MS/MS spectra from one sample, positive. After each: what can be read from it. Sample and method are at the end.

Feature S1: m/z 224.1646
strong (>30%): 224.1645 [C13H22NO2+ (precursor)]
medium (5-30%): 81.0705 [C6H9+] 123.1171 [C9H15+]
weak (<5%): 95.0861 [C7H11+] 101.0602 [C5H9O2+] 116.0709 [C5H10NO2+] 117.0551 164.1065 164.1436 [C11H18N+ loss of C2H4O2] 178.1219 192.1017 206.1175 206.1537 [C13H20NO+ loss of H2O] 211.0717
What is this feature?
Tentative composition C13H22NO2+. (p = 0.89). RT = 207 s

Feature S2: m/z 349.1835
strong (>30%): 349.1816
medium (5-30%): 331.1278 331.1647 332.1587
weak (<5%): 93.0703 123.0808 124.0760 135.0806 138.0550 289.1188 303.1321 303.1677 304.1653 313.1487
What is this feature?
Precursor loses NH3 to 332.1587. Low-mass fragments fit 138.0550 C7H8NO2+, 135.0806 C9H11O+, 124.0760 C7H10NO+, 93.0703 C7H9+. RT = 200 s

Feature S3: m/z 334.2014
strong (>30%): 334.2015 [C19H28NO4+ (precursor)]
weak (<5%): 125.0602 [C7H9O2+] 176.1440 [C12H18N+] 182.1180 [C10H16NO2+] 236.1758 289.1196 289.1550 298.1459 299.1458 316.1250 316.1586 316.1920 [C19H26NO3+ loss of H2O] 317.1122 317.1516
Annotation?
Likely formula C19H27NO4 ([M+H]+, ion C19H28NO4+). (p = 0.72). RT = 209 s.
Chance of each structure for C19H27NO4 [M+H]+: Drotebanol, COc1ccc2c(c1OC)C13CCN(C)C(C2)C1(O)CCC(O)C3 (23%); CC12CCC3C(CC(=NO)C4CC(=O)CC(O)C43C)C1CCC2=O (4%); CC12CCC3C(CC(=NO)C4(O)CC(=O)CCC34C)C1CCC2=O (3%); none of these (70%)

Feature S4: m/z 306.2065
strong (>30%): 306.2072 [C18H28NO3+ (precursor)]
weak (<5%): 95.0498 [C6H7O+] 124.0762 [C7H10NO+] 190.0868 [C11H12NO2+] 260.1311 260.1662 [C16H22NO2+ loss of C2H6O] 261.1236 262.1815 [C16H24NO2+ loss of C2H4O] 274.1257 288.1294 288.1616 288.1967 [C18H26NO2+ loss of H2O] 289.1196 289.1544
Which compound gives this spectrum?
Likely formula C18H27NO3 ([M+H]+, ion C18H28NO3+). (p = 0.72). RT = 197 s

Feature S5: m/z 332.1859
strong (>30%): 332.1866 [C19H26NO4+ (precursor)]
weak (<5%): 123.0807 135.0806 [C9H11O+] 209.1177 [C12H17O3+] 233.1174 [C14H17O3+ loss of C5H9NO] 251.1270 261.1127 [C15H17O4+ loss of C4H9N] 279.1230 287.1410 297.1325 314.1458 314.1745 315.1391 315.1713
Identity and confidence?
Tentative composition C19H26NO4+. (p = 0.82). RT = 211 s

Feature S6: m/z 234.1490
strong (>30%): 234.1489 [C14H20NO2+ (precursor)]
medium (5-30%): 97.0653 [C6H9O+] 189.1023
weak (<5%): 111.0808 [C7H11O+] 139.0755 [C8H11O2+ loss of C6H9N] 157.0863 174.0912 [C11H12NO+ loss of C3H8O] 175.0864 188.1067 [C12H14NO+ loss of C2H6O] 188.1431 [C13H18N+ loss of CH2O2] 190.1224 [C12H16NO+ loss of C2H4O] 198.1602 216.1014 216.1383 [C14H18NO+ loss of H2O]
What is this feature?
The ion is C14H20NO2+. (p = 0.97). RT = 208 s

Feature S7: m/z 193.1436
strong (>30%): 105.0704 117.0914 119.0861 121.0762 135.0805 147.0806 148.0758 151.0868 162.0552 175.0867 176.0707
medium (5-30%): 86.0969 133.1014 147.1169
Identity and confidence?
Low-mass fragments fit 121.0762 C7H9N2+, 117.0914 C6H13O2+, 86.0969 C5H12N+. Possible markers: 86.0969 (leucine or isoleucine immonium). RT = 199 s

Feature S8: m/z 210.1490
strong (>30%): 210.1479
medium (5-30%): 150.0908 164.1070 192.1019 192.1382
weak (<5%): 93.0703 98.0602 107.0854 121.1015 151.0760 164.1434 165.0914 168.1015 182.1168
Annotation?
Precursor loses H2O to 192.1382, C3H6 to 168.1015, CH2O2 to 164.1434, C2H6O to 164.1070. Low-mass fragments fit 164.1434 C11H18N+, 151.0760 C9H11O2+, 107.0854 C8H11+, 98.0602 C5H8NO+, 93.0703 C7H9+. RT = 215 s

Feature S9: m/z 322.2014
strong (>30%): 322.2017 [C18H28NO4+ (precursor)]
medium (5-30%): 304.1572 305.1492
weak (<5%): 94.0658 [C6H8N+] 124.0760 [C7H10NO+] 138.1279 [C9H16N+] 178.1592 [C12H20N+] 258.1511 276.1265 277.1547 286.1457 304.1154 304.1918 [C18H26NO3+ loss of H2O] 305.1125
What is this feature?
Tentative composition C18H28NO4+. (p = 0.84). RT = 211 s

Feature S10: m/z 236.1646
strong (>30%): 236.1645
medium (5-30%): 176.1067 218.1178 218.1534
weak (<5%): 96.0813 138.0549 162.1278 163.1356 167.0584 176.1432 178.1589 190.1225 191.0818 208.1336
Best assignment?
The ion is C14H22NO2+. RT = 198 s

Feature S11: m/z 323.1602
strong (>30%): 305.1490 323.1604 [C16H23N2O5+ (precursor)]
medium (5-30%): 124.0760 [C7H10NO+] 138.0912 [C8H12NO+] 157.1011 [C12H13+] 259.1351 260.1274 273.1238 [C15H17N2O3+ loss of CH6O2] 277.1552 [C15H21N2O3+ loss of CH2O2] 278.1422 287.1343 291.1336 305.1127 306.1328
Annotation?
The ion is C16H23N2O5+. (p = 0.99). RT = 210 s

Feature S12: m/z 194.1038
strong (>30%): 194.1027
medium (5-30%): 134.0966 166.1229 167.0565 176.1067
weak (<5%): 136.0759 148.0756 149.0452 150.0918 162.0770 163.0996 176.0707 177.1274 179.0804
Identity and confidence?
Precursor loses CH4O to 162.0770. Low-mass fragments fit 162.0770 C6H12NO4+, 150.0918 C9H12NO+, 149.0452 C5H9O5+, 136.0759 C8H10NO+, 134.0966 C9H12N+. Possible markers: 136.0759 (tyrosine immonium). RT = 199 s

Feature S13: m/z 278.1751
strong (>30%): 278.1760 [C16H24NO3+ (precursor)]
medium (5-30%): 260.1281 260.1665
weak (<5%): 100.0761 [C5H10NO+] 133.1014 180.1381 [C11H18NO+ loss of C5H6O2] 190.1234 [C12H16NO+ loss of C4H8O2] 204.1391 [C13H18NO+ loss of C3H6O2] 216.1023 [C13H14NO2+ loss of C3H10O] 218.1173 [C13H16NO2+ loss of C3H8O] 232.1336 [C14H18NO2+ loss of C2H6O] 233.1284 246.1131 261.1238
What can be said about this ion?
The ion is C16H24NO3+. (p = 0.91). RT = 204 s

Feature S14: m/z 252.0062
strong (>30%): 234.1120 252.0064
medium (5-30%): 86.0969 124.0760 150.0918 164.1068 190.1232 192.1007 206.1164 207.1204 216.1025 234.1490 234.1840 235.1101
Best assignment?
Unassigned. RT = 193 s

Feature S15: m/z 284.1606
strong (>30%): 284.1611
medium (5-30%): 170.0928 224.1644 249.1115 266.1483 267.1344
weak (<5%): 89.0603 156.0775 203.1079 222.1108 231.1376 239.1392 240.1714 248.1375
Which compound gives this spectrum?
Tentative composition C13H22N3O4+. This scan alone may not settle the call. RT = 214 s

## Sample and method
Source given for the study: environmental samples
Acquired on: Q Exactive
Extract: solid-phase extraction, PPL cartridge
Setting: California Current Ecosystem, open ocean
Material: seawater dissolved organic matter
Dataset: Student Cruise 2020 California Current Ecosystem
Tags: DOM, Ocean, CCE
Accession: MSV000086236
